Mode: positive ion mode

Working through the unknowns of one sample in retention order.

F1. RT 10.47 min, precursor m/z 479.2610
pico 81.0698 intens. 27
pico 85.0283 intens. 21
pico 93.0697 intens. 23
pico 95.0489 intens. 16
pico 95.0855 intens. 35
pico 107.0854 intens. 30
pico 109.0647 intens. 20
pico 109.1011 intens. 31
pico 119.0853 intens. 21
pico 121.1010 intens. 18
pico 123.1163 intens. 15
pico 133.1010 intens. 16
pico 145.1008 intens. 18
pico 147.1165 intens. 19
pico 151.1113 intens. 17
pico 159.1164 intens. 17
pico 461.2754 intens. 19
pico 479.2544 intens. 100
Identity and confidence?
Low-mass fragments fit 159.1164 C12H15+, 151.1113 C10H15O+, 147.1165 C11H15+, 123.1163 C9H15+, 119.0853 C9H11+, 109.1011 C8H13+, 109.0647 C7H9O+, 107.0854 C8H11+, 95.0855 C7H11+, 95.0489 C6H7O+, 93.0697 C7H9+, 85.0283 C4H5O2+, 81.0698 C6H9+. Formula candidates: C26H39O8+, score 0.20.

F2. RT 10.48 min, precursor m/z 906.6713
pico 81.0697 intens. 3
pico 87.0441 intens. 6 "C4H7O2+"
pico 93.0695 intens. 1
pico 97.0647 intens. 5 "C6H9O+"
pico 99.0802 intens. 9 "C6H11O+"
pico 101.0958 intens. 5 "C6H13O+"
pico 115.0752 intens. 23 "C6H11O2+"
pico 117.0908 intens. 100 "C6H13O2+"
pico 157.1221 intens. 4 "C9H17O2+"
pico 159.1372 intens. 3
pico 175.1324 intens. 44 "C9H19O3+"
pico 184.0734 intens. 5
pico 233.1738 intens. 14 "C12H25O4+"
pico 291.2165 intens. 2
pico 447.3450 intens. 5 "C28H47O4+"
pico 535.9681 intens. 1
What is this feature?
Likely CC(O)COC(C)COC(C)COC(C)COC(C)COC(C)COC(C)COC(C)COC(C)COC(C)COC(C)COC(C)COC(C)COC(C)COC(C)CO (C45H92O16, [M+NH4]+).
Structure candidates for C45H92O16 [M+NH4]+, most likely first: CC(O)COC(C)COC(C)COC(C)COC(C)COC(C)COC(C)COC(C)COC(C)COC(C)COC(C)COC(C)COC(C)COC(C)COC(C)CO: 0.77 | none of these: 0.23

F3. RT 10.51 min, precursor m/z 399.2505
pico 81.0698 intens. 16 "C6H9+"
pico 83.0855 intens. 24 "C6H11+"
pico 93.0697 intens. 13 "C7H9+"
pico 95.0854 intens. 15 "C7H11+"
pico 98.9838 intens. 19 "H4O4P+"
pico 101.0958 intens. 31 "C6H13O+ (*CCOCCCC)"
pico 107.0854 intens. 10 "C8H11+"
pico 109.1011 intens. 15 "C8H13+"
pico 121.1008 intens. 11
pico 133.1010 intens. 11
pico 142.9382 intens. 10
pico 143.0101 intens. 15 "C2H8O5P+"
pico 199.0724 intens. 100 "C6H16O5P+"
pico 299.1608 intens. 42 "C12H28O6P+ (*OP(=O)(OCCOCCCC)OCCOCCCC)"
pico 350.2396 intens. 15
pico 381.2363 intens. 11
pico 381.3149 intens. 10
pico 399.2517 intens. 54 "C18H40O7P+ (precursor)"
Which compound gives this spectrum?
Likely Tri(butoxyethyl)phosphate, CCCCOCCOP(=O)(OCCOCCCC)OCCOCCCC (C18H39O7P, [M+H]+).
Structure candidates for C18H39O7P [M+H]+, most likely first: Tri(butoxyethyl)phosphate, CCCCOCCOP(=O)(OCCOCCCC)OCCOCCCC: 0.79 | tris[2-(2-methylpropoxy)ethyl] phosphate, CC(C)COCCOP(=O)(OCCOCC(C)C)OCCOCC(C)C: 0.03 | none of these: 0.18
